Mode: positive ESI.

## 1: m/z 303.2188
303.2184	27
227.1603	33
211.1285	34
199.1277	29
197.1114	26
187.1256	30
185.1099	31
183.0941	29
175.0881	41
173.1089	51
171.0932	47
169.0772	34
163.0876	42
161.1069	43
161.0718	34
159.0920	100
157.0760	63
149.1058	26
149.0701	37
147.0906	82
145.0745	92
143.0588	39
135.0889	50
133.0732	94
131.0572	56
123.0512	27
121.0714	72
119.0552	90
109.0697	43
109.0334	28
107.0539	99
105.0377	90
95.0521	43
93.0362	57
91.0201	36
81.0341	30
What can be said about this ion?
By mass alone: 161.1069 C10H13N2+. Elutes at 5.0 min.

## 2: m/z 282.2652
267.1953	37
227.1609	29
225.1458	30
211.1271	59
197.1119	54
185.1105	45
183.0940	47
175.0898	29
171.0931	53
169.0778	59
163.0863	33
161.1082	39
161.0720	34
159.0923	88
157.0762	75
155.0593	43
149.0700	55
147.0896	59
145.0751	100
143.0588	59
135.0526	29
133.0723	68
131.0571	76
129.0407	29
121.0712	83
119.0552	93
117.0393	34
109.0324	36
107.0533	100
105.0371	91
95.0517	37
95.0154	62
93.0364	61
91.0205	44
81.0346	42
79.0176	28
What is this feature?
By mass alone: 79.0176 C5H3O+. Elutes at 5.0 min.

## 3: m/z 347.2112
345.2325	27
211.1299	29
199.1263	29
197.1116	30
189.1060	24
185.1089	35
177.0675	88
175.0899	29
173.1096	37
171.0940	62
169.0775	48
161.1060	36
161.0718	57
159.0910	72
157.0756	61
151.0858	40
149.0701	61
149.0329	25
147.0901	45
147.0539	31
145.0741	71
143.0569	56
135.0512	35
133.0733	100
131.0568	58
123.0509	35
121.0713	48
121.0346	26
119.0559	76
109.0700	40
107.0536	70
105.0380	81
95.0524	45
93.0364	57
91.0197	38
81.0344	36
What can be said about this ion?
Unknown. Elutes at 5.2 min.

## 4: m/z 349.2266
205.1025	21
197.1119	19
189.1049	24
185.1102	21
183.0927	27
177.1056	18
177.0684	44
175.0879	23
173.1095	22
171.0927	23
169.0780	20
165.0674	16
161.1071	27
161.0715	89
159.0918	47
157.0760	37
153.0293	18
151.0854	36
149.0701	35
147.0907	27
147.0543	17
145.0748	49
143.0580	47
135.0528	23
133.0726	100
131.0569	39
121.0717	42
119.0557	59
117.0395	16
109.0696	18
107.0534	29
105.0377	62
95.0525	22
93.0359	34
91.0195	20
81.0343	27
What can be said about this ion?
By mass alone: 161.1071 C10H13N2+. Elutes at 5.2 min.

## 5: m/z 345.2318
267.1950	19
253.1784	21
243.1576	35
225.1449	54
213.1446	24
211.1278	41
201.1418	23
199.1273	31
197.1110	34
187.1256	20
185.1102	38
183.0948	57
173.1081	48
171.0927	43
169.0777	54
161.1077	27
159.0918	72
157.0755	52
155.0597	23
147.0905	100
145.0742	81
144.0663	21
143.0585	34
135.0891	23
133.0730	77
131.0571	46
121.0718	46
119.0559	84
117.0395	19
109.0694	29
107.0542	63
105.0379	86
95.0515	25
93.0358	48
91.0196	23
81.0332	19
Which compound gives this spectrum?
By mass alone: 161.1077 C10H13N2+, 81.0332 C5H5O+. Elutes at 5.1 min.

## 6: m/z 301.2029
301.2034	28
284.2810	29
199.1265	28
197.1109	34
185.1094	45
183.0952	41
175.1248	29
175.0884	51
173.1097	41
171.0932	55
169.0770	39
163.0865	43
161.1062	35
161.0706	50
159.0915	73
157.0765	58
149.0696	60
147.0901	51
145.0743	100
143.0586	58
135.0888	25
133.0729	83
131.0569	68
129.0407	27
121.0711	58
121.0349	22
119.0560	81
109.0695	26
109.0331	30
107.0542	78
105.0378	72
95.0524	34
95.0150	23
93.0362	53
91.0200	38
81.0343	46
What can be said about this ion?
Not annotated. Elutes at 5.2 min.

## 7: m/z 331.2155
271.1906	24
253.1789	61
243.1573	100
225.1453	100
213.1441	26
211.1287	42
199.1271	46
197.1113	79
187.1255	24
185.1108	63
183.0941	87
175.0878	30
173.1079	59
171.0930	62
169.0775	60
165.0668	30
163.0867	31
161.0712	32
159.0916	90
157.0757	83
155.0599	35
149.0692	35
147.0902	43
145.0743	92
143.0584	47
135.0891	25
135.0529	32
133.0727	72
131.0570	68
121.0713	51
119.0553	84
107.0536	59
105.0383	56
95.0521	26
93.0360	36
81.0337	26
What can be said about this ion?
By mass alone: 81.0337 C5H5O+. Elutes at 5.1 min.

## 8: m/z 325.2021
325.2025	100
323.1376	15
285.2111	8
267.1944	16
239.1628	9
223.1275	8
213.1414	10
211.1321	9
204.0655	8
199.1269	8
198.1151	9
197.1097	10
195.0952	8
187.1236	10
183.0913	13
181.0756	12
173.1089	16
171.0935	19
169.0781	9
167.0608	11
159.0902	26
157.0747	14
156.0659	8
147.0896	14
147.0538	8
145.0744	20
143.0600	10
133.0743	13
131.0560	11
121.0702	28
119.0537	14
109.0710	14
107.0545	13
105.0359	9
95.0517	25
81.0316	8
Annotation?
By mass alone: 167.0608 C11H7N2+, 143.0600 C9H7N2+. Elutes at 5.1 min.

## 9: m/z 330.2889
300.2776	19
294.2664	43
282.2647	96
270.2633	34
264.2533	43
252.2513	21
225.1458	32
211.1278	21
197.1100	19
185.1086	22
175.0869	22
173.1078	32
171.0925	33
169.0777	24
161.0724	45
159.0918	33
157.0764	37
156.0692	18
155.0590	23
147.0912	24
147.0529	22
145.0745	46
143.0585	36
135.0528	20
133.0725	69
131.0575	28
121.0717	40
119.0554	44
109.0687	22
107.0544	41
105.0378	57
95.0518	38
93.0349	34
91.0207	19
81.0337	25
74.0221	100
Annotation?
Mass differences fit CH2O to 300.2776, 2 H2O to 294.2664. By mass alone: 81.0337 C5H5O+. Elutes at 5.2 min.

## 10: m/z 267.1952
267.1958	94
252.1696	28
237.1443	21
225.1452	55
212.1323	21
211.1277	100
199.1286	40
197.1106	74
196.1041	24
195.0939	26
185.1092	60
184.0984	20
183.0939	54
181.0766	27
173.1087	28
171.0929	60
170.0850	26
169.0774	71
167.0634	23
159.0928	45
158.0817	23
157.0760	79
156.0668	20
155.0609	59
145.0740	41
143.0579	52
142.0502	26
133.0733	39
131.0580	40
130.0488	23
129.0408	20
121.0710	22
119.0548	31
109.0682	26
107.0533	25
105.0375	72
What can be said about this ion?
No confident match or formula. Elutes at 5.1 min.

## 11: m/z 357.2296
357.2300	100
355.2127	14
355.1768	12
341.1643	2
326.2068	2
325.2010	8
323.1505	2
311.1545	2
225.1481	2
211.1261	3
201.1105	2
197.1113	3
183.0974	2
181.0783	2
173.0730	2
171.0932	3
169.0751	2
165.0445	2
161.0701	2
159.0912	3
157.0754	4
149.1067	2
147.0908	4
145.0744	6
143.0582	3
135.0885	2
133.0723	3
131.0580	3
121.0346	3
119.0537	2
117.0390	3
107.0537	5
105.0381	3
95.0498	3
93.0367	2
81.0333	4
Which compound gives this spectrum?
By mass alone: 81.0333 C5H5O+. Elutes at 5.0 min.

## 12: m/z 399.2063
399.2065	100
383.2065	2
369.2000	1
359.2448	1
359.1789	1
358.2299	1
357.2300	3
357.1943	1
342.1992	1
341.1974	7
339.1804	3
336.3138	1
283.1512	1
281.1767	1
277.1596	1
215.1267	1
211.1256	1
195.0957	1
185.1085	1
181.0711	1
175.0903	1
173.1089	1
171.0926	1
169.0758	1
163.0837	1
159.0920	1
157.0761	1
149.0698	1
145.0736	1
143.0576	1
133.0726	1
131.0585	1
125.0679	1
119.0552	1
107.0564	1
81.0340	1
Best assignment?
Mass differences fit C2H2O to 357.1943. By mass alone: 81.0340 C5H5O+. Elutes at 5.0 min.

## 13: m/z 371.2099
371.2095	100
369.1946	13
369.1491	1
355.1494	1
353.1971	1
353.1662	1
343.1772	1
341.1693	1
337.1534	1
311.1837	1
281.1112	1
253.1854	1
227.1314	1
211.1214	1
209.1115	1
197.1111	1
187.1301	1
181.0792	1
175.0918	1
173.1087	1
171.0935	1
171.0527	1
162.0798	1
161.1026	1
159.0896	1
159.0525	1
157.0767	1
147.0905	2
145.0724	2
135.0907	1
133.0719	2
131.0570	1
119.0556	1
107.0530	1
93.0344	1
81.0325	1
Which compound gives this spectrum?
Ranked ion formulas (unconfirmed): C18H32N2O4P+ (23% of fragment height). Elutes at 5.1 min.

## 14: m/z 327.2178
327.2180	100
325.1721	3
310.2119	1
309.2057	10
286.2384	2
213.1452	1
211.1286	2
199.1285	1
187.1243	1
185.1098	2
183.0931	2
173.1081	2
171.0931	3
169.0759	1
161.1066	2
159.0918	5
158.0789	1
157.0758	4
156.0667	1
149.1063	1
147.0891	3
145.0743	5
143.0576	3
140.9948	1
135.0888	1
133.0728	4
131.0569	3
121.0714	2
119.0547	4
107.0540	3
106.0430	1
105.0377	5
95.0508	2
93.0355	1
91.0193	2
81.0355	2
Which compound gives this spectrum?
Mass differences fit H2O to 309.2057. Elutes at 5.3 min.

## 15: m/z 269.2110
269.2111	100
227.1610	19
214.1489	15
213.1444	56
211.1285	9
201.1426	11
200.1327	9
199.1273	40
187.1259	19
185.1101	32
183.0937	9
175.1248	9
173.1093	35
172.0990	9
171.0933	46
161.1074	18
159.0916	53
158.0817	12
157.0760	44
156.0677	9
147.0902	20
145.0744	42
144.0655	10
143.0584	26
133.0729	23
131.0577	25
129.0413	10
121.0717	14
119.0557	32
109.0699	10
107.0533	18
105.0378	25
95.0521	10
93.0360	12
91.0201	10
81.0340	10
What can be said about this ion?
By mass alone: 81.0340 C5H5O+. Elutes at 5.3 min.

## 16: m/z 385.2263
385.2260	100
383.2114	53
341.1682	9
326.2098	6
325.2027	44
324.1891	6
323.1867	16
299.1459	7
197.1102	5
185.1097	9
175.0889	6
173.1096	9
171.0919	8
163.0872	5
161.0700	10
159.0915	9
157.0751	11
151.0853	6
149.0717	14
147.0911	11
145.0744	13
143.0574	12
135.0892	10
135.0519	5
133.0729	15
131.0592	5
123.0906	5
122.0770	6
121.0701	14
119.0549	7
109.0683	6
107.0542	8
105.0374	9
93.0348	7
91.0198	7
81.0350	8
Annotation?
No confident match or formula. Elutes at 5.2 min.

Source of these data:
Organism: Sarcophyton glaucum
Acquired on: maXis
Preparation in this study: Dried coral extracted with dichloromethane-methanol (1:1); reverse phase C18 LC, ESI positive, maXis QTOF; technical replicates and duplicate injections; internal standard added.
Run details: latitude and longitude as deposited: 7.21 N, 134.38 E; material: soft coral crude extract; setting: Neco Channel; method: C18 reverse phase, ESI positive, maXis; extract: dichloromethane-methanol (1:1); strain: S. glaucum clade D
Project: Sarcophyton coral samples from Palau
Keywords: Sarcophyton, cembrane, cembranoid, terpene, diterpene, Palau
